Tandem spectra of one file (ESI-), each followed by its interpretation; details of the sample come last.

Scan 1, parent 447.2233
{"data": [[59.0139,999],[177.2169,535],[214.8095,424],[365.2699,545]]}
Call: Tentative composition C21H35O10-. This scan alone may not settle the call. Much of the strong signal is not assigned to this ion. The spectrum may be mixed. It comes off at 20.2 min. Energy setting: 30.

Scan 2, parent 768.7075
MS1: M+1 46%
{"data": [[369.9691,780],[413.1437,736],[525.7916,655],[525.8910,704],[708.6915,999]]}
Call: Tentative composition C47H94NO6-. Much of the strong signal is not assigned to this ion. It comes off at 20.2 min. Energy setting: 30.

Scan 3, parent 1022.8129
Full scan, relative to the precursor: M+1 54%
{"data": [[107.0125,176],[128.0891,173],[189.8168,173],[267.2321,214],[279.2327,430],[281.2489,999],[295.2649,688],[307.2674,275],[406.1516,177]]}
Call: Ion C60H113NO9P-, likely [M-H]- of C60H114NO9P; structure open. Class: Glycerophospholipids. It comes off at 20.2 min. Energy setting: 30.
Candidates for C60H114NO9P [M-H]-, with the chance of each: CCCCCC=CCC=CCCCCCCCCCC(=O)OCC(COP(=O)(O)OCCNC(=O)CCCCCCCCCCCCCCCCC)OC(=O)CCCCCCCCCCCCCCCC 0.06; CCCCCC=CCC=CCCCCCCCCCC(=O)OC(COC(=O)CCCCCCCCCCCCCCCC)COP(=O)(O)OCCNC(=O)CCCCCCCCCCCCCCCCC 0.05; other 0.89
Fragment ions: 295.2649 C19H35O2-; 281.2489 C18H33O2-; 279.2327 C18H31O2-; 267.2321 C17H31O2-

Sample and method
Sample origin: Caenorhabditis elegans
Acquired on: Thermo Orbitrap ID-X Tribrid
Study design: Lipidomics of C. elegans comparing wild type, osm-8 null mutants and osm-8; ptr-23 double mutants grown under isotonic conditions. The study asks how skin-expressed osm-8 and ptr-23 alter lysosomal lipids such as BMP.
Sample: method: negative mode lipidomics, C18; material: whole worms (day 1 adults); medium: NGM plates with OP50, 51 mM NaCl; genotype: osm-8(dr170) ptr-23(dr180) double mutant; time: day 1 adult
Study: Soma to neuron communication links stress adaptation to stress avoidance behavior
